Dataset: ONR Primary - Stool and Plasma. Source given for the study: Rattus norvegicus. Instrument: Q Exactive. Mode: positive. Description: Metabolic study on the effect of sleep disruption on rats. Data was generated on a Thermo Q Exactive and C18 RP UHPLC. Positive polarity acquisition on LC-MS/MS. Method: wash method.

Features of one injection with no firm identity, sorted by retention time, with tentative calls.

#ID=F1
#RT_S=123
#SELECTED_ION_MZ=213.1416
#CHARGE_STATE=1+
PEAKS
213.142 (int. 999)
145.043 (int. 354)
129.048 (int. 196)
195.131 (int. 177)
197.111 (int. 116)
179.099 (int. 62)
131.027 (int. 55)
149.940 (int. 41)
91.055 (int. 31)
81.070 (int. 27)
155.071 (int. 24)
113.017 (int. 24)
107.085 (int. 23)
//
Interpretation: Losses from the precursor: H2O to 195.131. Low-mass fragments fit 107.085 C8H11+, 81.070 C6H9+.

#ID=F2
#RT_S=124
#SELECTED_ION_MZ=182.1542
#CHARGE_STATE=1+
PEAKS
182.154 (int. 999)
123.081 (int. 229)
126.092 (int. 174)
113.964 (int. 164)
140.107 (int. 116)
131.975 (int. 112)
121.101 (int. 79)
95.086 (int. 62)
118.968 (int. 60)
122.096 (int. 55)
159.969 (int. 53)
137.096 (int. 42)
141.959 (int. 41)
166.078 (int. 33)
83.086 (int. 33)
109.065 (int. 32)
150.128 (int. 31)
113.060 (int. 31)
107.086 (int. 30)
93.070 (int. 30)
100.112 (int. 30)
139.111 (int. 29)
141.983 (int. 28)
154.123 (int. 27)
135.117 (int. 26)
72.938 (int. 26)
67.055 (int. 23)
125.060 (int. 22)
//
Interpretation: Likely formula C11H19NO ([M+H]+, ion C11H20NO+). Estimated probability 0.79.
Fragment ions: 182.154 C11H20NO+ precursor | 154.123 C9H16NO+ loss of C2H4 | 150.128 C10H16N+ loss of CH4O | 140.107 C8H14NO+ loss of C3H6 | 139.111 C9H15O+ loss of C2H5N | 137.096 C9H13O+ loss of C2H7N | 135.117 C10H15+ loss of CH5NO | 126.092 C7H12NO+ loss of C4H8 | 123.081 C8H11O+ loss of C3H9N | 122.096 C8H12N+ loss of C3H8O | 121.101 C9H13+ loss of C2H7NO | 109.065 C7H9O+ loss of C4H11N | 107.086 C8H11+ loss of C3H9NO | 100.112 C6H14N+ loss of C5H6O | 95.086 C7H11+ loss of C4H9NO | 93.070 C7H9+ loss of C4H11NO | 83.086 C6H11+ loss of C5H9NO | 67.055 C5H7+

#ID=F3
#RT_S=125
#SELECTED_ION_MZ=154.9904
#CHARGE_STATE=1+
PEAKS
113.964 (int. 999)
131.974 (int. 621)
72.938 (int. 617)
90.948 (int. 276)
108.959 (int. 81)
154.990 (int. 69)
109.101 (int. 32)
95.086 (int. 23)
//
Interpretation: Reads as inorganic or metal-containing ion. Estimated probability 0.80.

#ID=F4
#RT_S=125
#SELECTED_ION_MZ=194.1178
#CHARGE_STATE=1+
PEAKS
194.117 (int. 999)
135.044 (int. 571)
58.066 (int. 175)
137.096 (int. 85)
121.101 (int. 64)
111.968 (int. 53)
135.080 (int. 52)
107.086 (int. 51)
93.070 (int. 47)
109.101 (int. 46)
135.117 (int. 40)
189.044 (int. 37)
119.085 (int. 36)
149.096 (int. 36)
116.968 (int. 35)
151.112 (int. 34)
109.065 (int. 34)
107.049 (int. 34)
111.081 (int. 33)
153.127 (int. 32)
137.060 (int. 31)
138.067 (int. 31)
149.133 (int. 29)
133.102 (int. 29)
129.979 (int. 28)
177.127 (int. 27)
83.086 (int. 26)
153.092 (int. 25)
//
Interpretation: Ion formula probably C11H16NO2+. Estimated probability 0.87.
Fragment ions: 194.117 C11H16NO2+ precursor | 153.092 C9H13O2+ loss of C2H3N | 151.112 C10H15O+ loss of HNCO | 149.096 C10H13O+ loss of CH3NO | 137.096 C9H13O+ loss of C2H3NO | 137.060 C8H9O2+ loss of C3H7N | 135.117 C10H15+ loss of CHNO2 | 135.080 C9H11O+ loss of C2H5NO | 135.044 C8H7O2+ loss of C3H9N | 133.102 C10H13+ loss of CH3NO2 | 121.101 C9H13+ loss of C2H3NO2 | 119.085 C9H11+ loss of C2H5NO2 | 111.081 C7H11O+ loss of C4H5NO | 109.101 C8H13+ loss of C3H3NO2 | 109.065 C7H9O+ loss of C4H7NO | 107.086 C8H11+ loss of C3H5NO2 | 107.049 C7H7O+ loss of C4H9NO | 93.070 C7H9+ | 83.086 C6H11+ | 58.066 C3H8N+

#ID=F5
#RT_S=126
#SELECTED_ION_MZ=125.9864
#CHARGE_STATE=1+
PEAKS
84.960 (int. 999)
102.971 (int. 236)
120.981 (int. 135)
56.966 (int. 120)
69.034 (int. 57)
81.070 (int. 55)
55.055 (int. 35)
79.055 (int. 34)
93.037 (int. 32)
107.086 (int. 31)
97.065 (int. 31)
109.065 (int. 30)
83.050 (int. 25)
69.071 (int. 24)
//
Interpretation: Reads as calcium adduct ion (CaC3H4NO2+). Estimated probability 0.65.

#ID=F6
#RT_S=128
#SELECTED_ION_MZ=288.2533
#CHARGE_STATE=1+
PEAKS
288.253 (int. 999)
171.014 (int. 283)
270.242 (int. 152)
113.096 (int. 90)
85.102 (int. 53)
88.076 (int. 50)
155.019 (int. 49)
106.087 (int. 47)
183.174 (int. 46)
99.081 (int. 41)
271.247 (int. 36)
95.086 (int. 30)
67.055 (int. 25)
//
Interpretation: Likely formula C16H33NO3 ([M+H]+, ion C16H34NO3+). Estimated probability 0.88.
Fragment ions: 288.253 C16H34NO3+ precursor | 270.242 C16H32NO2+ loss of H2O | 183.174 C12H23O+ | 113.096 C7H13O+ | 106.087 C4H12NO2+ | 99.081 C6H11O+ | 95.086 C7H11+ | 88.076 C4H10NO+ | 85.102 C6H13+ | 67.055 C5H7+
Structure candidates for C16H33NO3 [M+H]+, most likely first: 0.39 Lauryl diethanolamide, CCCCCCCCCCCC(=O)N(CCO)CCO | 0.03 N-(1,3-dihydroxybutan-2-yl)dodecanamide, CCCCCCCCCCCC(=O)NC(CO)C(C)O | 0.58 something else

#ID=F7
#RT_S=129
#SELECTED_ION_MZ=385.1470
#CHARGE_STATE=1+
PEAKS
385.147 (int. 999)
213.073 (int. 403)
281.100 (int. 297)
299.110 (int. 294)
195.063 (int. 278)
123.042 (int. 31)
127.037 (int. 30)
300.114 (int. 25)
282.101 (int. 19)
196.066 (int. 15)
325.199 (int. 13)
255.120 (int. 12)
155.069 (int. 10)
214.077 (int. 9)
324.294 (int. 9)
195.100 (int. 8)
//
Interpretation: Tentatively CC(O)CC(=O)OC(C)CC(=O)OC(C)CC(=O)OC(C)CC(=O)O (C16H26O9, [M+Na]+). Class: Carboxylic acids and derivatives. Estimated probability 0.62.
Fragment ions: 385.147 C16H26NaO9+ precursor | 299.110 C12H20NaO7+ loss of C4H6O2 | 281.100 C12H18NaO6+ | 213.073 C8H14NaO5+ | 195.063 C8H12NaO4+ | 127.037 C4H8NaO3+ | 123.042 C5H8NaO2+
Structure candidates for C16H26O9 [M+Na]+, most likely first: 0.62 CC(O)CC(=O)OC(C)CC(=O)OC(C)CC(=O)OC(C)CC(=O)O | 0.38 something else

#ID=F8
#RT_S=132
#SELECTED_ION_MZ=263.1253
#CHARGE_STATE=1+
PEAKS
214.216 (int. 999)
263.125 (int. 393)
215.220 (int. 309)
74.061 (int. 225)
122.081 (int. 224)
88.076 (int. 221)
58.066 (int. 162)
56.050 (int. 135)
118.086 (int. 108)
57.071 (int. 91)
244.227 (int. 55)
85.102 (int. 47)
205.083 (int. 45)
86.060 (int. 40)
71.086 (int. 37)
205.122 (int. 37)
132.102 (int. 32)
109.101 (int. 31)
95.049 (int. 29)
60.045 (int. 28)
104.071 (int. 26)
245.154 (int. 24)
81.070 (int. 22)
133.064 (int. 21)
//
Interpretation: Ion formula probably C13H20NaO4+. Another ion of the same compound would help confirm this.

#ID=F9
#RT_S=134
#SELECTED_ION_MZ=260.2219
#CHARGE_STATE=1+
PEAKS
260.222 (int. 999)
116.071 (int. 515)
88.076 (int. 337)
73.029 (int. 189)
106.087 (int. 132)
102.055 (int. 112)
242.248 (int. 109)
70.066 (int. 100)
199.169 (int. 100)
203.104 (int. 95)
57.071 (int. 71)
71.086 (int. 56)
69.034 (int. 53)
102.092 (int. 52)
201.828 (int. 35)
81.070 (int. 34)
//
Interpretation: Likely formula C14H29NO3 ([M+H]+, ion C14H30NO3+). Estimated probability 0.89.
Fragment ions: 260.222 C14H30NO3+ precursor | 199.169 C12H23O2+ loss of C2H7NO | 116.071 C5H10NO2+ | 106.087 C4H12NO2+ | 102.092 C5H12NO+ | 102.055 C4H8NO2+ | 88.076 C4H10NO+ | 81.070 C6H9+ | 73.029 C3H5O2+ | 71.086 C5H11+ | 70.066 C4H8N+ | 69.034 C4H5O+ | 57.071 C4H9+
Structure candidates for C14H29NO3 [M+H]+, most likely first: 0.41 N,N-bis(2-hydroxyethyl)decanamide, CCCCCCCCCC(=O)N(CCO)CCO | 0.59 something else

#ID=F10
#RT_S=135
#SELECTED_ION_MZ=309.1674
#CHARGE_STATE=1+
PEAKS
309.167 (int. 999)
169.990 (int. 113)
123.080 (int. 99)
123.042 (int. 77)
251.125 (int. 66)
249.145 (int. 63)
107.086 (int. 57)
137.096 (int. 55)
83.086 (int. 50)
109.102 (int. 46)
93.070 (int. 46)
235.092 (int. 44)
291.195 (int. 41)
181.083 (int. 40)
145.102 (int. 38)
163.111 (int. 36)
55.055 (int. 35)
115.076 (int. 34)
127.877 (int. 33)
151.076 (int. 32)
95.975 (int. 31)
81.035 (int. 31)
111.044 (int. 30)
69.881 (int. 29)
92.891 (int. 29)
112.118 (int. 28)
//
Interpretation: Losses from the precursor: C6H10O4 to 163.111. Low-mass fragments fit 123.080 C8H11O+, 115.076 C6H11O2+, 111.044 C6H7O2+, 109.102 C8H13+, 107.086 C8H11+, 93.070 C7H9+.

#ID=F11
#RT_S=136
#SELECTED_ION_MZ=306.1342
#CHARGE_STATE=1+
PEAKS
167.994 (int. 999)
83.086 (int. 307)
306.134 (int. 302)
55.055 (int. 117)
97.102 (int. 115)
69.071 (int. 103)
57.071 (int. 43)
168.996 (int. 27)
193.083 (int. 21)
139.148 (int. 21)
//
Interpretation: Ion formula probably C17H24NS2+. Estimated probability 0.51.
Fragment ions: 306.134 C17H24NS2+ precursor | 167.994 C7H6NS2+ | 97.102 C7H13+ | 83.086 C6H11+ | 69.071 C5H9+ | 57.071 C4H9+ | 55.055 C4H7+

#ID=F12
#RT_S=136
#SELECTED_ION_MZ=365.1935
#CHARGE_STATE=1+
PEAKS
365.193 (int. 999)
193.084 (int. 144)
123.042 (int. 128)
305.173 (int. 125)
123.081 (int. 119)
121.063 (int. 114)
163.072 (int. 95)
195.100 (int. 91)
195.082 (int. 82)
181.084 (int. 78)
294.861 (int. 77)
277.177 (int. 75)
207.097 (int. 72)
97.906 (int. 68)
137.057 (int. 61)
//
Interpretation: Ion formula probably C18H30NaO6+. Estimated probability 0.70.
Fragment ions: 365.193 C18H30NaO6+ precursor | 305.173 C16H26NaO4+ loss of C2H4O2 | 277.177 C15H26NaO3+ loss of C3H4O3 | 195.100 C9H16NaO3+ | 195.082 C14H11O+ | 193.084 C9H14NaO3+ | 181.084 C8H14NaO3+ | 163.072 C8H12NaO2+ | 137.057 C6H10NaO2+ | 123.081 C8H11O+ | 123.042 C5H8NaO2+ | 121.063 C6H10NaO+

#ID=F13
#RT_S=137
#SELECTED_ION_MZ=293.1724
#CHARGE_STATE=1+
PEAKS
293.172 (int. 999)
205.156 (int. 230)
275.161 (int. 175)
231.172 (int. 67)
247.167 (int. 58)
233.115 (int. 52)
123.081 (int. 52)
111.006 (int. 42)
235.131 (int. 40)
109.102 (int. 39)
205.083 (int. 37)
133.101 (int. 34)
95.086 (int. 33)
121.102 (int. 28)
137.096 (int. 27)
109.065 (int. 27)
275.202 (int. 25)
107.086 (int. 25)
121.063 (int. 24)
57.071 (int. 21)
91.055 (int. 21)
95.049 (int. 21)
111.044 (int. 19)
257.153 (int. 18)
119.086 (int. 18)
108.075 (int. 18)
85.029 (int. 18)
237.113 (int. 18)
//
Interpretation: Likely formula C15H26O4 ([M+Na]+, ion C15H26NaO4+). Estimated probability 0.77.
Fragment ions: 293.172 C15H26NaO4+ precursor | 247.167 C14H24NaO2+ loss of CH2O2 | 235.131 C12H20NaO3+ loss of C3H6O | 233.115 C12H18NaO3+ loss of C3H8O | 231.172 C14H24NaO+ loss of CH2O3 | 205.156 C12H22NaO+ loss of C3H4O3 | 137.096 C9H13O+ | 133.101 C10H13+ | 123.081 C8H11O+ | 121.102 C9H13+ | 121.063 C6H10NaO+ | 119.086 C9H11+ | 111.044 C6H7O2+ | 111.006 C3H4NaO3+ | 109.102 C8H13+ | 109.065 C7H9O+ | 107.086 C8H11+ | 95.086 C7H11+ | 95.049 C6H7O+ | 91.055 C7H7+ | 85.029 C4H5O2+ | 57.071 C4H9+

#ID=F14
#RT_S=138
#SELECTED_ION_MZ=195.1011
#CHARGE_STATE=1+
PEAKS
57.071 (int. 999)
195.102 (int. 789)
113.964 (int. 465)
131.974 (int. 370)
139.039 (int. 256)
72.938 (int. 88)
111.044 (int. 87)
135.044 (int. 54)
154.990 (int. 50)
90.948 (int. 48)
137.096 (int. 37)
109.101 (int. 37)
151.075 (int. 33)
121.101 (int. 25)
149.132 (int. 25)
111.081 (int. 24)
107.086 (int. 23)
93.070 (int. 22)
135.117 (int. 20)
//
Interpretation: Likely formula C11H14O3 ([M+H]+, ion C11H15O3+). Estimated probability 0.81.
Fragment ions: 195.102 C11H15O3+ precursor | 139.039 C7H7O3+ loss of C4H8 | 135.044 C8H7O2+ loss of C3H8O | 111.044 C6H7O2+ loss of C5H8O | 57.071 C4H9+

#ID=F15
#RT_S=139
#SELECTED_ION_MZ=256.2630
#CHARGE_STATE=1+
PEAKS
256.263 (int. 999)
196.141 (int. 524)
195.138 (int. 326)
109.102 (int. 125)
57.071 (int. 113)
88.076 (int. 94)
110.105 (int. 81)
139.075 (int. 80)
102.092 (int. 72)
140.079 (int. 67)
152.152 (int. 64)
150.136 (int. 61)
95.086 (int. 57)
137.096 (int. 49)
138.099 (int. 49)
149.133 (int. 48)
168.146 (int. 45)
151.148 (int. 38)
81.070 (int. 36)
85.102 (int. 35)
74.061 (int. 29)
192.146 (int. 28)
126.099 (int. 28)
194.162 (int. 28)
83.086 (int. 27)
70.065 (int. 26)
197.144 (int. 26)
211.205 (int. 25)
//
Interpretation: Ion formula probably C16H34NO+.

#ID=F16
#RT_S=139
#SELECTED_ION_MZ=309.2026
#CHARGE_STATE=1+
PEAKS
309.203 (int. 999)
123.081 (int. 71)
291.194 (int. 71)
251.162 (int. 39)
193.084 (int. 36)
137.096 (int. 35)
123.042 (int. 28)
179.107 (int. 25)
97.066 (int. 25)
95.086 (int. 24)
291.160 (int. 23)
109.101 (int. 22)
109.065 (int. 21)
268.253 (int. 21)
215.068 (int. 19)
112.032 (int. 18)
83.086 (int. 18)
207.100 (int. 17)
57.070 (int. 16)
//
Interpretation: Losses from the precursor: H2O to 291.194. Low-mass fragments fit 109.101 C8H13+, 109.065 C7H9O+, 97.066 C6H9O+, 95.086 C7H11+, 83.086 C6H11+, 57.070 C4H9+. Formula candidates: C16H30NaO4+ (score 0.09, explains 76%).

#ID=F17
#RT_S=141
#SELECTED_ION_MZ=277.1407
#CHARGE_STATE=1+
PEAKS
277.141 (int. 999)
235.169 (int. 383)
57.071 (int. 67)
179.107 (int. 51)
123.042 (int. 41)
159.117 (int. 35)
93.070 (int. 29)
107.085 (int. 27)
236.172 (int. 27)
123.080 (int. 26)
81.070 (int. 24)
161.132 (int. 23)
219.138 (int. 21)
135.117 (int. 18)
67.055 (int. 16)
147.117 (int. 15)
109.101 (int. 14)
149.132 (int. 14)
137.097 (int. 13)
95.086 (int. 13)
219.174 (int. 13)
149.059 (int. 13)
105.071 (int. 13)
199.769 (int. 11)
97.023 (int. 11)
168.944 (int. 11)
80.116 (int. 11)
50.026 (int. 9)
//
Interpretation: The ion is C14H22NaO4+. Another ion of the same compound would help confirm this.

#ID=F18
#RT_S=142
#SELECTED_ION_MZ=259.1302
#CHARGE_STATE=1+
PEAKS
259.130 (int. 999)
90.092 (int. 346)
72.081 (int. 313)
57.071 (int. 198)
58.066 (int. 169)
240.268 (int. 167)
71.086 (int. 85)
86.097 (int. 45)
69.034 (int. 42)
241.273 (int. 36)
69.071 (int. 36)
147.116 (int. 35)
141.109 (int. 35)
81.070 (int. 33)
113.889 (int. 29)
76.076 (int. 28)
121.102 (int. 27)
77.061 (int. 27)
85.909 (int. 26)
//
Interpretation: Low-mass fragments fit 121.102 C9H13+, 90.092 C4H12NO+, 86.097 C5H12N+, 81.070 C6H9+, 72.081 C4H10N+, 71.086 C5H11+, 69.071 C5H9+, 69.034 C4H5O+.

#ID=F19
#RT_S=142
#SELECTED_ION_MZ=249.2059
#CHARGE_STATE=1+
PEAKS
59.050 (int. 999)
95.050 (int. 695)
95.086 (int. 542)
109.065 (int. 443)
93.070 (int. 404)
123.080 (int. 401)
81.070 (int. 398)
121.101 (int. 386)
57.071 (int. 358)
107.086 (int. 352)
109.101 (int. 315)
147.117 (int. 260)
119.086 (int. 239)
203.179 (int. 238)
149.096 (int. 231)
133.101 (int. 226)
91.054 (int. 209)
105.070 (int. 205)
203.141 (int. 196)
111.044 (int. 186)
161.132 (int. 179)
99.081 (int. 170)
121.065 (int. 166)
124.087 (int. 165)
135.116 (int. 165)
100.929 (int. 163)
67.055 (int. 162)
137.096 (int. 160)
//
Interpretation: Ion formula probably C13H29O4+. Estimated probability 0.59.
Fragment ions: 161.132 C12H17+ loss of CH12O4 | 147.117 C11H15+ | 133.101 C10H13+ | 123.080 C8H11O+ | 121.101 C9H13+ | 119.086 C9H11+ | 109.101 C8H13+ | 109.065 C7H9O+ | 107.086 C8H11+ | 105.070 C8H9+ | 99.081 C6H11O+ | 95.086 C7H11+ | 95.050 C6H7O+ | 93.070 C7H9+ | 91.054 C7H7+ | 81.070 C6H9+ | 67.055 C5H7+ | 59.050 C3H7O+ | 57.071 C4H9+
Structure candidates for C13H28O4 [M+H]+, most likely first: 0.07 4,4-bis(3-hydroxypropyl)heptane-1,5-diol, CCC(O)C(CCCO)(CCCO)CCCO | 0.05 4,4-bis(2-hydroxypropan-2-yl)heptane-2,6-diol, CC(O)CC(CC(C)O)(C(C)(C)O)C(C)(C)O | 0.88 something else
